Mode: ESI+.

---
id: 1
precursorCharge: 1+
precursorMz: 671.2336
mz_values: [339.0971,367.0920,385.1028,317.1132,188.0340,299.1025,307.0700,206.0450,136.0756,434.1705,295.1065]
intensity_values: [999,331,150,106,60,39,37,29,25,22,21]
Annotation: Best ion formula, uncertain: C35H35N4O10+. Estimated probability 0.70. Retention time: 7.4 min.
Peak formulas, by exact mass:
188.0340: C10H6NO3+
317.1132: C16H17N2O5+
339.0971: C18H15N2O5+
367.0920: C19H15N2O6+
385.1028: C19H17N2O7+

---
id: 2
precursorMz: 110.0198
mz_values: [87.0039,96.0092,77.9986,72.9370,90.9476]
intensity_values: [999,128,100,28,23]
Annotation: Likely magnesium adduct ion: MgC2H4N3O+. Estimated probability 0.92. Retention time: 7.4 min.

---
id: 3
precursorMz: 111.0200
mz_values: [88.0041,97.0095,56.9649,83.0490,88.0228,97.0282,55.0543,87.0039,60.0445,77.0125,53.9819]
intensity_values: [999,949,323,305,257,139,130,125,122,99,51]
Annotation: Formula: undetermined. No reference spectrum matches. Retention time: 7.4 min.

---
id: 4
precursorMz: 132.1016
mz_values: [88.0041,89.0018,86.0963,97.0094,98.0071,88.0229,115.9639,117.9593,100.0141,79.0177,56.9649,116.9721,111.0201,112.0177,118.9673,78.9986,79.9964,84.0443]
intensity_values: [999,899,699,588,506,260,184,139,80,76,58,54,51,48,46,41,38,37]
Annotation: The ion is C6H14NO2+. Much of the strong signal is not assigned to this ion. Retention time: 7.5 min.

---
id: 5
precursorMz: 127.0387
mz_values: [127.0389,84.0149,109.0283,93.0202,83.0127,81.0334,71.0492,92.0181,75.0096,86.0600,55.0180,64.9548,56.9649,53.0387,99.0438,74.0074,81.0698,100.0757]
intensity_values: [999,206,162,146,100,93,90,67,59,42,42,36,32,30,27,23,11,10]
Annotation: The ion is C6H7O3+. Retention time: 7.6 min.

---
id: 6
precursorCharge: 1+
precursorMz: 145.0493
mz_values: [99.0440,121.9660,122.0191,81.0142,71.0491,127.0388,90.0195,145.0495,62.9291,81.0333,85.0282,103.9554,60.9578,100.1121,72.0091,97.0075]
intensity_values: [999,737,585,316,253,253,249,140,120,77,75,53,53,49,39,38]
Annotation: The ion is C6H9O4+. Much of the strong signal is not assigned to this ion. Retention time: 7.7 min.

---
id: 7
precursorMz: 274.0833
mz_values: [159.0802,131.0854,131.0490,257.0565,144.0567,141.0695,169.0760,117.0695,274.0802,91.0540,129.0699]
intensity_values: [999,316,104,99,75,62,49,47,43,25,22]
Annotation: Best ion formula, uncertain: C11H17NO5P+. Estimated probability 0.63. Retention time: 7.7 min.
Peak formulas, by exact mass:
117.0695: C9H9+ (loss of C2H8NO5P)
131.0490: C9H7O+ (loss of C2H10NO4P)
131.0854: C10H11+ (loss of CH6NO5P)
141.0695: C11H9+ (loss of H8NO5P)
257.0565: C11H14O5P+ (loss of NH3)
274.0802: C11H17NO5P+ (precursor)

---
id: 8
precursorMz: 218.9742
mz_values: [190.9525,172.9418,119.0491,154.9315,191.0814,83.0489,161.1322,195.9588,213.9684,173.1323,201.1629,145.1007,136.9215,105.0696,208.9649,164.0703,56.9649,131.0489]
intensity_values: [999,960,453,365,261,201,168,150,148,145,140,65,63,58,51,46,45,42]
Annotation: Likely inorganic or metal-containing ion. A better scan would help confirm this. Estimated probability 0.78. Retention time: 7.7 min.

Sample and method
Organism or sample type: Nicotiana benthamiana
Mass spectrometer: Q Exactive
Preparation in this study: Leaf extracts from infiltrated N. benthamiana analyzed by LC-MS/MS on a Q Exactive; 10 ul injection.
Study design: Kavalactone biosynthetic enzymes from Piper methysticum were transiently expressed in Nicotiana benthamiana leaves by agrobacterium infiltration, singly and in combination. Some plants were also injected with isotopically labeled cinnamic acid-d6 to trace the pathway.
Genotype: expressing PmSPS1, PmSPS2 and PmOMT4
Treatment: cinnamic acid-d6 injection
Material: leaf
Study: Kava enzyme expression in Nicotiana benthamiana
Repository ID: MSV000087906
